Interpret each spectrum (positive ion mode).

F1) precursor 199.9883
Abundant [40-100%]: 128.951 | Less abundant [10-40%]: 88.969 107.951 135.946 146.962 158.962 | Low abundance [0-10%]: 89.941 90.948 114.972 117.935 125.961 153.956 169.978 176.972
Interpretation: Reads as inorganic or metal-containing ion. (p = 0.80). tR 206 s.

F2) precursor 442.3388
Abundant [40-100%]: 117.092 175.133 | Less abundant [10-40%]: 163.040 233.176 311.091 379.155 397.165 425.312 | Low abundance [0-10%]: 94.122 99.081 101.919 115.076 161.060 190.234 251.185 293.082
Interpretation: Tentatively PPG (7), CC(O)COC(C)COC(C)COC(C)COC(C)COC(C)COC(C)CO (C21H44O8, [M+NH4]+). Class: Organooxygen compounds. (p = 0.64). tR 253 s.
Ranked candidates for C21H44O8 [M+NH4]+: PPG (7), CC(O)COC(C)COC(C)COC(C)COC(C)COC(C)COC(C)CO 0.64; CC(O)COCC(C)OCC(C)OCC(C)OCC(C)OCC(C)OCC(C)O 0.04; not listed 0.32
Fragment ions: 115.076: C6H11O2+; 117.092: C6H13O2+; 161.060: C10H9O2+; 175.133: C9H19O3+; 233.176: C12H25O4+; 425.312: C21H45O8+

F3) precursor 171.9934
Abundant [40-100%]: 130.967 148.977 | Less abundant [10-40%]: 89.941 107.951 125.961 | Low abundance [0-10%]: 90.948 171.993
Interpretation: Reads as inorganic or metal-containing ion. (p = 0.80). tR 180 s.

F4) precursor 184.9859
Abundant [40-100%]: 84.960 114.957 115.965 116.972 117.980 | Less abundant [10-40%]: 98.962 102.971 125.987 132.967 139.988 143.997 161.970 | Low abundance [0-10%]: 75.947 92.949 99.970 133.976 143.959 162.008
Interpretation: Reads as inorganic or metal-containing ion. (p = 0.80). tR 243 s.

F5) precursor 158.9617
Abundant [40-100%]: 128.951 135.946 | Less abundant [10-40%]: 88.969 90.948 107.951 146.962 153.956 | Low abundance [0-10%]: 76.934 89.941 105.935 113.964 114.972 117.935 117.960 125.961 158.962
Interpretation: Reads as inorganic or metal-containing ion. (p = 0.80). tR 240 s.

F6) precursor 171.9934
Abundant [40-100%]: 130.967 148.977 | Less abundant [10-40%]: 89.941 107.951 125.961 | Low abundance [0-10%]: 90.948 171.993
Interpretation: Reads as inorganic or metal-containing ion. (p = 0.80). tR 211 s.

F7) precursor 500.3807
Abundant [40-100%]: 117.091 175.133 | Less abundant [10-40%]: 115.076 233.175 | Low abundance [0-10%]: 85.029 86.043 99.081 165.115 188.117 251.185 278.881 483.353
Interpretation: Tentatively PPG (8), CC(O)COC(C)COC(C)COC(C)COC(C)COC(C)COC(C)COC(C)CO (C24H50O9, [M+NH4]+). Class: Organooxygen compounds. (p = 0.65). tR 269 s.
Ranked candidates for C24H50O9 [M+NH4]+: PPG (8), CC(O)COC(C)COC(C)COC(C)COC(C)COC(C)COC(C)COC(C)CO 0.65; OCCCOCCCOCCCOCCCOCCCOCCCOCCCOCCCO 0.05; CC(O)COC(C)COC(C)COC(C)COCC(C)OCC(C)OCC(C)OCC(C)O 0.04; not listed 0.26
Fragment ions: 115.076: C6H11O2+; 117.091: C6H13O2+; 175.133: C9H19O3+; 233.175: C12H25O4+; 483.353: C24H51O9+

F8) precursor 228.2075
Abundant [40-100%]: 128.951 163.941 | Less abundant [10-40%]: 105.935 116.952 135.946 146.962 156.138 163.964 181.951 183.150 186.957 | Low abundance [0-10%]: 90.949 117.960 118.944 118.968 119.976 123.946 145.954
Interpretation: Reads as inorganic or metal-containing ion. (p = 0.80). tR 241 s.

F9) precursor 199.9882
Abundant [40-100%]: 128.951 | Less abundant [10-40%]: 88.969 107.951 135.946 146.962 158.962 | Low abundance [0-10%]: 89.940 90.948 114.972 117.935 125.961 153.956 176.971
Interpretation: Reads as inorganic or metal-containing ion. (p = 0.80). tR 163 s.

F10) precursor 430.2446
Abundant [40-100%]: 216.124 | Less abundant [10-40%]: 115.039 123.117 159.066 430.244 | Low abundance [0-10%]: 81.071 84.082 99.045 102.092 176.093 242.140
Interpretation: Likely COC(=O)CCC(=O)OCCN1C(C)(C)CC(OC(=O)CCC(=O)OC)CC1(C)C (C21H35NO8, [M+H]+). Class: Carboxylic acids and derivatives. (p = 0.78). tR 192 s.
Ranked candidates for C21H35NO8 [M+H]+: COC(=O)CCC(=O)OCCN1C(C)(C)CC(OC(=O)CCC(=O)OC)CC1(C)C 0.78; not listed 0.22
Fragment ions: 81.071: C6H9+; 84.082: C5H10N+ tetrahydropyridinium (piperidine type); 99.045: C5H7O2+; 102.092: C5H12NO+; 115.039: C5H7O3+ (*C(=O)CCC(=O)OC); 123.117: C9H15+; 159.066: C7H11O4+ (*CCOC(=O)CCC(=O)OC); 216.124: C10H18NO4+; 242.140: C12H20NO4+; 430.244: C21H36NO8+ (precursor)

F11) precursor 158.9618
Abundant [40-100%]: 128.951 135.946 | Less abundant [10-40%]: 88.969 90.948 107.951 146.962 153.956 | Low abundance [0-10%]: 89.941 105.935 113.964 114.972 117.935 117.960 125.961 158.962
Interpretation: Reads as inorganic or metal-containing ion. (p = 0.80). tR 204 s.

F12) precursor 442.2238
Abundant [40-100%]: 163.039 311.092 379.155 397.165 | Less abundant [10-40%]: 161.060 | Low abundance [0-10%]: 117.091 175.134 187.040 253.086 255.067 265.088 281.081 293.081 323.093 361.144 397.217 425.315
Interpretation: Tentative composition C25H32NO6+. (p = 0.70). tR 252 s.
Fragment ions: 117.091: C6H13O2+; 161.060: C10H9O2+; 163.039: C9H7O3+; 253.086: C16H13O3+; 281.081: C17H13O4+; 311.092: C18H15O5+; 379.155: C23H23O5+; 397.165: C23H25O6+

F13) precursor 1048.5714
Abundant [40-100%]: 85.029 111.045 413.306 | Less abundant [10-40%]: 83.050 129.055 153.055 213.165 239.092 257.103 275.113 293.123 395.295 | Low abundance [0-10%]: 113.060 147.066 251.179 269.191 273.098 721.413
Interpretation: Tentatively CC1CCC2(OC1)OC1CC3C4CC=C5CC(OC6OC(CO)C(OC7OC(C)C(OC8OC(CO)C(O)C(O)C8O)C(O)C7O)C(O)C6OC6OC(C)C(O)C(O)C6O)CCC5(C)C4CCC3(C)C1C2C or a related isomer (C51H82O21, [M+NH4]+). Class: Steroids and steroid derivatives. (p = 0.50). tR 277 s.
Fragment ions: 83.050: C5H7O+; 85.029: C4H5O2+; 111.045: C6H7O2+; 113.060: C6H9O2+; 129.055: C6H9O3+; 147.066: C6H11O4+; 153.055: C8H9O3+; 213.165: C16H21+; 239.092: C12H15O5+; 257.103: C12H17O6+; 269.191: C19H25O+; 273.098: C12H17O7+; 275.113: C12H19O7+; 413.306: C27H41O3+

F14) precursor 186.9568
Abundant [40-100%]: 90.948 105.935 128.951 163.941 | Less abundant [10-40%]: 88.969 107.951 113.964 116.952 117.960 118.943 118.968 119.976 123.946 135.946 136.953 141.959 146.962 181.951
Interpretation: Reads as inorganic or metal-containing ion. (p = 0.80). tR 188 s.

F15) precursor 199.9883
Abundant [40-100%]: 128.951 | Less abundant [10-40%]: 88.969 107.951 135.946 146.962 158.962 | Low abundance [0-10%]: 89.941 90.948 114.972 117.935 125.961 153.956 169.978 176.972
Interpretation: Reads as inorganic or metal-containing ion. (p = 0.80). tR 242 s.

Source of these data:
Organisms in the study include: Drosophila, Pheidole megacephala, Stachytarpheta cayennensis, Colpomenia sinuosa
Acquired on: Q Exactive
Extract: methanol-water (7:3)
Latitude and longitude as deposited: 21.62 N, 158.01 W
Method: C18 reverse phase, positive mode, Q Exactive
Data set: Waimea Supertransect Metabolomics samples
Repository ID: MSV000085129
